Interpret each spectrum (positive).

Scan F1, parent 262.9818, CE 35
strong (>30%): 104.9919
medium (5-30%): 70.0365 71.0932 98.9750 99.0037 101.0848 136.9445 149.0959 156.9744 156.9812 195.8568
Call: Likely inorganic or metal-containing ion. This scan alone may not settle the call. Estimated probability 0.78. RT 640 s.

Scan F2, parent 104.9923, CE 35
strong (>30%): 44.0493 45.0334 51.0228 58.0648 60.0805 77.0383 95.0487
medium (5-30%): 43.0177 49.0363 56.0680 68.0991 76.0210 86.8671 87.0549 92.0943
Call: No formula scored well. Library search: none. RT 641 s.

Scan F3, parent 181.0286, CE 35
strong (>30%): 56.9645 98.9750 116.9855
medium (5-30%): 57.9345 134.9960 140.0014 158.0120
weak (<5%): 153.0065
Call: Likely inorganic or metal-containing ion. Estimated probability 0.80. RT 641 s.

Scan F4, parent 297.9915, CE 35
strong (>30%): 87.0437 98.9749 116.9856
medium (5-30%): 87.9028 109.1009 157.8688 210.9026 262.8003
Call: Likely inorganic or metal-containing ion. Estimated probability 0.65. RT 641 s.

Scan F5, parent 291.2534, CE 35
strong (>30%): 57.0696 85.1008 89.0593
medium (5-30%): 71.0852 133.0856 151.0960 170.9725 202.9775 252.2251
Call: [M+H]+ of C16H34O4; probably 2-[2-(2-decoxyethoxy)ethoxy]ethanol, CCCCCCCCCCOCCOCCOCCO or a near isomer. Estimated probability 0.72. RT 641 s.
Fragment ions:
151.0960 = C6H15O4+
85.1008 = C6H13+
71.0852 = C5H11+
57.0696 = C4H9+
Ranked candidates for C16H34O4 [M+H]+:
0.72 2-[2-(2-decoxyethoxy)ethoxy]ethanol, CCCCCCCCCCOCCOCCOCCO
0.28 not listed

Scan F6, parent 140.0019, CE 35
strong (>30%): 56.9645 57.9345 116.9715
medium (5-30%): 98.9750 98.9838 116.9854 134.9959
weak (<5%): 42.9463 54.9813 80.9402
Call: Likely inorganic or metal-containing ion. Estimated probability 0.80. RT 641 s.

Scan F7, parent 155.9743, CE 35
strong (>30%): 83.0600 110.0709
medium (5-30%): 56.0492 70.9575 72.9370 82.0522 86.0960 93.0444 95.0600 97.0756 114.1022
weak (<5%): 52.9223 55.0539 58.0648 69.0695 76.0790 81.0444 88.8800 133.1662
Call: No formula scored well. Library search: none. RT 642 s.

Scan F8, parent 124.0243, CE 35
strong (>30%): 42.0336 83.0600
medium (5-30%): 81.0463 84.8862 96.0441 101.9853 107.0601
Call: No formula scored well. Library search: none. RT 642 s.

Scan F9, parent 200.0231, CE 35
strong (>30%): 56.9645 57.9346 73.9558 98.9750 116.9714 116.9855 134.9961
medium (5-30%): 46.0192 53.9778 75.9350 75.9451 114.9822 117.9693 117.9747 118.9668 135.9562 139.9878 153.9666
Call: Likely inorganic or metal-containing ion. Estimated probability 0.80. RT 642 s.

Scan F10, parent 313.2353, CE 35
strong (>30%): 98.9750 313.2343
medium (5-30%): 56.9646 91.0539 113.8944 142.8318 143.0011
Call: Composition C16H34NaO4+; not identified further. Another ion of the same compound would help confirm this. RT 642 s.

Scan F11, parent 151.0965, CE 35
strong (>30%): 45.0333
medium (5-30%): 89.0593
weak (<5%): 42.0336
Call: Likely Triethylene glycol, OCCOCCOCCO (C6H14O4, [M+H]+). Estimated probability 0.77. RT 643 s.
Fragment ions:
89.0593 = C4H9O2+ from *CCOCCO
45.0333 = C2H5O+
Ranked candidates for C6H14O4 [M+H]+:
0.77 Triethylene glycol, OCCOCCOCCO
0.23 not listed

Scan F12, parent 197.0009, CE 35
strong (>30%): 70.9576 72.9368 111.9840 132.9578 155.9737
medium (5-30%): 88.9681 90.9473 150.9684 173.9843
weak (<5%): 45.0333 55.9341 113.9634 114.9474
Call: Likely inorganic or metal-containing ion. Estimated probability 0.80. RT 643 s.

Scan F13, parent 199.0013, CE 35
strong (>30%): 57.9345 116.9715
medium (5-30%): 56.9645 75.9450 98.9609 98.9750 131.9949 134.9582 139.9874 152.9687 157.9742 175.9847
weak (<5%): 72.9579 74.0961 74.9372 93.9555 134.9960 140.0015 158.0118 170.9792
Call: Likely inorganic or metal-containing ion. Estimated probability 0.80. RT 643 s.

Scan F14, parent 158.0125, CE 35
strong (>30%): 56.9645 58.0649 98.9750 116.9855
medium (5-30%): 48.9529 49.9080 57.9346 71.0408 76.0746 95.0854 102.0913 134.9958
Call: Likely inorganic or metal-containing ion. Estimated probability 0.80. RT 643 s.

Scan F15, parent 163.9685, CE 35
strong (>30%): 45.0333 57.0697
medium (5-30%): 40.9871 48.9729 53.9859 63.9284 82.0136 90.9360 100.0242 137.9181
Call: No formula scored well. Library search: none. RT 643 s.

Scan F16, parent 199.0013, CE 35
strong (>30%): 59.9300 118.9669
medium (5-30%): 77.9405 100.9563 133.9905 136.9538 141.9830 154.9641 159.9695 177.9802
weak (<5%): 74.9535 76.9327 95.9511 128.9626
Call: Likely inorganic or metal-containing ion. Estimated probability 0.80. RT 644 s.

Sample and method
Source: Homo sapiens
MS platform: Thermo Orbitrap Fusion Lumos Tribrid
Material: bone marrow serum
Time: day 28 after CAR T infusion
Method: HILIC positive
Clinical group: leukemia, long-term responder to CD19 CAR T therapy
Treatment: CD19 CAR T cell therapy
Sample: sample source: Bone marrow serum
Title: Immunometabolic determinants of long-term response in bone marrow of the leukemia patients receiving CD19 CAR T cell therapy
